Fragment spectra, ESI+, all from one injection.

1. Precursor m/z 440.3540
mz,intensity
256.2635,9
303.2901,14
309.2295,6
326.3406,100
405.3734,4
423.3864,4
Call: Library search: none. Formula candidates: C29H46NO2+ 0.51. Observed at 4.0 min.

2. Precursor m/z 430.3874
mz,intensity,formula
59.0622,8,
147.0672,5,
148.0649,2,
156.1387,6,C9H18NO+
174.1494,21,C9H20NO2+
297.2762,16,
350.2509,2,
350.3422,26,C23H44NO+ loss of C2H8O3
355.1102,4,
357.1839,3,
357.2261,3,
372.3202,12,
413.3545,3,
430.3884,100,C25H52NO4+ (precursor)
Call: Best ion formula, uncertain: C25H52NO4+. This scan alone may not settle the call. Observed at 4.1 min.

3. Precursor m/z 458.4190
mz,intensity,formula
88.1131,25,
156.1384,4,C9H18NO+
174.1478,12,
297.2793,16,C19H37O2+
350.3419,15,
372.3225,6,
430.2410,4,
430.3877,100,C25H52NO4+ loss of C2H4
Call: Best ion formula, uncertain: C27H56NO4+. This scan alone may not settle the call. Observed at 4.1 min.

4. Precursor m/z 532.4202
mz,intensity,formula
174.1485,9,C9H20NO2+
203.1261,4,
259.1556,8,
297.2788,17,C19H37O2+
313.2731,14,C19H37O3+
350.3408,18,C23H44NO+
372.3189,5,
430.2401,5,
430.3878,100,C25H52NO4+
458.4037,5,
458.4258,7,
497.3835,41,C29H53O6+ loss of H2O + NH3
515.3987,6,
532.4233,17,C29H58NO7+ (precursor)
Call: Best ion formula, uncertain: C29H58NO7+. Class: Glycerolipids. This scan alone may not settle the call. Observed at 4.1 min.

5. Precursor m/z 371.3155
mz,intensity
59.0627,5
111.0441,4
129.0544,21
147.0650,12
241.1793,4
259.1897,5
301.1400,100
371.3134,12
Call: Composition C22H43O4+; not identified further. This scan alone may not settle the call. Some main peaks are unassigned, so the spectrum may be mixed. Observed at 4.1 min.

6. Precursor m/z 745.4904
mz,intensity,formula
163.1109,4,
219.1738,92,C15H23O+
672.3950,4,
728.4648,15,C44H62N3O6+ loss of NH3
745.4898,100,C44H65N4O6+ (precursor)
Call: [M+NH4]+ of C44H61N3O6; best candidate, uncertain: CC(C)(C)c1cc(Cn2c(=O)n(Cc3cc(C(C)(C)C)c(O)c(C(C)(C)C)c3)c(=O)n(Cc3cc(C(C)(C)C)c(O)c(C(C)(C)C)c3)c2=O)ccc1O. Class: Benzene and substituted derivatives. Observed at 4.2 min.
Possible structures for C44H61N3O6 [M+NH4]+ (probability): CC(C)(C)c1cc(Cn2c(=O)n(Cc3cc(C(C)(C)C)c(O)c(C(C)(C)C)c3)c(=O)n(Cc3cc(C(C)(C)C)c(O)c(C(C)(C)C)c3)c2=O)ccc1O 0.67; none of these 0.33

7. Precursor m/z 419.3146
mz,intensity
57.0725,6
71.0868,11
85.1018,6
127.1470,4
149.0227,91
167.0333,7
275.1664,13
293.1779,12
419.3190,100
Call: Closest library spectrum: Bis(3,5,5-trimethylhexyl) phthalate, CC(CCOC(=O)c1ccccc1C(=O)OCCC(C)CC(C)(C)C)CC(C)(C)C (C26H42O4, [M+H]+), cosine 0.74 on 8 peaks; too weak to name it. Formula candidates: C26H43O4+ 0.49. Low-mass fragments fit 85.1018 C6H13+. Observed at 4.2 min.

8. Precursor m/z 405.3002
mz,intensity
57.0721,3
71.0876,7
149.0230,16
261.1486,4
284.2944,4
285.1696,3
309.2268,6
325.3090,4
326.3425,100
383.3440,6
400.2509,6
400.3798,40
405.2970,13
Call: Composition C25H41O4+; not identified further. This scan alone may not settle the call. Some main peaks are unassigned, so the spectrum may be mixed. Observed at 4.3 min.

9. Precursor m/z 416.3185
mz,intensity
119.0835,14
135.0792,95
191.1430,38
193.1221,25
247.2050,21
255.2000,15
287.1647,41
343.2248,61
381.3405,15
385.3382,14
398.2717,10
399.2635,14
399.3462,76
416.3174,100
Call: Best ion formula, uncertain: C26H42NO3+. This scan alone may not settle the call. Observed at 4.3 min.

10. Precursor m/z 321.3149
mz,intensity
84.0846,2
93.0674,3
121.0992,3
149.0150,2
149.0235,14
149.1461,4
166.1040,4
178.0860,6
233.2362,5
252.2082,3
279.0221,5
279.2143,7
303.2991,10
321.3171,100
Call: Best ion formula, uncertain: C22H41O+. This scan alone may not settle the call. Observed at 4.4 min.

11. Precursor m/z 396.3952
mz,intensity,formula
59.0627,20,
303.3025,6,
321.3150,17,C22H41O+ loss of C2H9N3
338.3421,100,C22H44NO+ loss of C2H6N2
396.3929,3,C24H50N3O+ (precursor)
Call: Best ion formula, uncertain: C24H50N3O+. Another ion of the same compound would help confirm this. Observed at 4.5 min.

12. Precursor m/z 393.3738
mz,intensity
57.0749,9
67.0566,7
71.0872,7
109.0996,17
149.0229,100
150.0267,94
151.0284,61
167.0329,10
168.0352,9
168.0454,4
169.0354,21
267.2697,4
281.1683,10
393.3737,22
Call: Composition C26H49O2+; not identified further. Another ion of the same compound would help confirm this. Some main peaks are unassigned, so the spectrum may be mixed. Observed at 4.5 min.

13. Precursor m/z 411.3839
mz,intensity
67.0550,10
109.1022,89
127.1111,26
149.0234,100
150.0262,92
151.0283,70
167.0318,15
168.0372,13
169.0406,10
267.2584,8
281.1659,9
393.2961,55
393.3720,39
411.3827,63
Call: Ion C26H51O3+, likely [M+H]+ of C26H50O3; structure open. Observed at 4.5 min.

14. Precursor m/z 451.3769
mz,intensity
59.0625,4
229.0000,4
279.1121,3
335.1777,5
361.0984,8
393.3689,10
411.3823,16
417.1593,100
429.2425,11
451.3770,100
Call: Best ion formula, uncertain: C28H51O4+. Possibly formed in the source. Observed at 4.5 min.

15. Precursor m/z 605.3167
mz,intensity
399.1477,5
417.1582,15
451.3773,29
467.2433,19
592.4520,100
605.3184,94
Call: Best ion formula, uncertain: C33H51O6P2+. This scan alone may not settle the call. Observed at 4.5 min.

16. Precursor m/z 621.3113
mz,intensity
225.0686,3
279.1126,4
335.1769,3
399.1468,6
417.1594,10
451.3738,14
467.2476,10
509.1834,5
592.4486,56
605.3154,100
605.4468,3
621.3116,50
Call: Composition C33H51O7P2+; not identified further. This scan alone may not settle the call. Observed at 4.6 min.

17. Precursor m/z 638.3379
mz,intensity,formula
509.1862,10,C25H35O7P2+
565.2472,8,C29H43O7P2+ loss of C4H11N
592.4552,6,
605.3156,12,
621.3112,100,C33H51O7P2+ loss of NH3
638.3390,24,C33H54NO7P2+ (precursor)
Call: Best ion formula, uncertain: C33H54NO7P2+. Observed at 4.6 min.
Possible structures for C33H50O7P2 [M+NH4]+ (probability): CC(C)(C)c1ccc(OP2OCC3(CO2)COP(=O)(Oc2ccc(C(C)(C)C)cc2C(C)(C)C)OC3)c(C(C)(C)C)c1 0.39; none of these 0.61

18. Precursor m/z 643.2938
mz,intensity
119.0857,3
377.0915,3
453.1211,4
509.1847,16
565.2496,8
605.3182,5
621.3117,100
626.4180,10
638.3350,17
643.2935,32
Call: Ion C33H50NaO7P2+, likely [M+Na]+ of C33H50O7P2; structure open. Some main peaks are unassigned, so the spectrum may be mixed. Observed at 4.6 min.

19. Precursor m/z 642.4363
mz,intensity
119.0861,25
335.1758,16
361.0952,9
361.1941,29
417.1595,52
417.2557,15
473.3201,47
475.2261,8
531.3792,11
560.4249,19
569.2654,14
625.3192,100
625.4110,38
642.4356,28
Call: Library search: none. No confident formula. Losses from the precursor: NH3 to 625.4110. Low-mass fragments fit 119.0861 C9H11+. Observed at 4.6 min.

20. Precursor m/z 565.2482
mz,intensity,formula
149.0237,2,C8H5O3+
215.1431,3,C15H19O+
223.0523,15,C11H12O3P+
241.0628,2,
271.2057,5,C19H27O+
279.1156,9,
335.1785,7,
397.0623,3,C17H19O7P2+
419.3147,7,C26H43O4+
431.3377,2,
453.1248,15,C21H27O7P2+
509.1861,59,C25H35O7P2+ loss of C4H8
523.4516,3,
565.2493,100,C29H43O7P2+ (precursor)
Call: Best ion formula, uncertain: C29H43O7P2+. Observed at 4.6 min.

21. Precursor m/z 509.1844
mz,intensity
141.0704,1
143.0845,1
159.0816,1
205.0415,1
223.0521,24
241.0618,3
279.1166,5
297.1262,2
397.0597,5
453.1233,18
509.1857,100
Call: Reads as metal adduct ion. Observed at 4.7 min.

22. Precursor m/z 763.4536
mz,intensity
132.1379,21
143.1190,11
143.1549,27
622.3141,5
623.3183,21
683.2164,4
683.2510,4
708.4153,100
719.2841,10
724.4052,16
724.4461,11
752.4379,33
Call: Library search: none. No confident formula. Low-mass fragments fit 143.1549 C8H19N2+, 132.1379 C7H18NO+. Observed at 4.7 min.

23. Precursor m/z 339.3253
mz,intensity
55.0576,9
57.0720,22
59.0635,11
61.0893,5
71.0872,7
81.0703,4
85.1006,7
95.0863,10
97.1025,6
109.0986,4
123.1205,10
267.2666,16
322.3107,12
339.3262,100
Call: Composition C22H43O2+; not identified further. Observed at 4.8 min.

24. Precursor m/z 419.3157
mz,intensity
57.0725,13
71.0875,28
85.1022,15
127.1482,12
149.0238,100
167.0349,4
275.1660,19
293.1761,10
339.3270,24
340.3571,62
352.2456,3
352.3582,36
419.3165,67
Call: Ion C26H43O4+, likely [M+H]+ of C26H42O4; structure open. Observed at 4.8 min.

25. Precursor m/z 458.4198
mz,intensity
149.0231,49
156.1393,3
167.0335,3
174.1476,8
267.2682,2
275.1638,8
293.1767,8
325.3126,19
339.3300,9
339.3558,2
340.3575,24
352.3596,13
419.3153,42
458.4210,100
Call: Best ion formula, uncertain: C27H56NO4+. This scan alone may not settle the call. Observed at 4.8 min.

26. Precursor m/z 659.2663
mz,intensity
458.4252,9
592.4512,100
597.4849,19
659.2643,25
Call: Best ion formula, uncertain: C33H50KO7P2+. Another ion of the same compound would help confirm this. Some main peaks are unassigned, so the spectrum may be mixed. Observed at 4.8 min.

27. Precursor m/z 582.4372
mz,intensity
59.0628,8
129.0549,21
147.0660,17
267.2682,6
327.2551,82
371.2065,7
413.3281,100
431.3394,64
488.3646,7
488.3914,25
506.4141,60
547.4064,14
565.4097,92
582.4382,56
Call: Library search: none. No confident formula. Losses from the precursor: NH3 to 565.4097. Low-mass fragments fit 129.0549 C6H9O3+. Observed at 4.9 min.

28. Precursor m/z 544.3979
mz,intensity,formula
266.1688,5,
319.1461,10,
337.2149,21,
375.2089,25,
380.2787,8,C22H38NO4+
380.3261,6,
431.2630,6,
431.2821,8,
478.3879,96,C29H52NO4+ loss of C4H2O
478.4500,5,
487.3383,35,
487.3938,4,
509.3289,4,
544.3984,100,C33H54NO5+ (precursor)
Call: Best ion formula, uncertain: C33H54NO5+. This scan alone may not settle the call. Observed at 4.9 min.

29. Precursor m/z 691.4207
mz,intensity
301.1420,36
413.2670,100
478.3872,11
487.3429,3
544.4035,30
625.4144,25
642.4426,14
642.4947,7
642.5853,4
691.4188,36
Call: Ion C40H60NaO8+, likely [M+Na]+ of C40H60O8; structure open. This scan alone may not settle the call. Observed at 4.9 min.
Possible structures for C40H60O8 [M+Na]+ (probability): CCC(C)C(=O)c1c(O)c(CC=C(C)C)c(O)c(C(CCCCC(C)C)c2c(O)c(CC=C(C)C)c(O)c(C(O)C(C)CC)c2O)c1O (in silico) 0.10; none of these 0.90

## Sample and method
Sample origin: Mus musculus
Time: 1 year old
Material: retinal tissue
Genotype: wild type
Project: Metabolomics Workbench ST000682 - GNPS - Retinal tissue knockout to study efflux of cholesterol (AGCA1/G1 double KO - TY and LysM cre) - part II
Tags: Metabolomics Workbench, ST000682, MS analysis
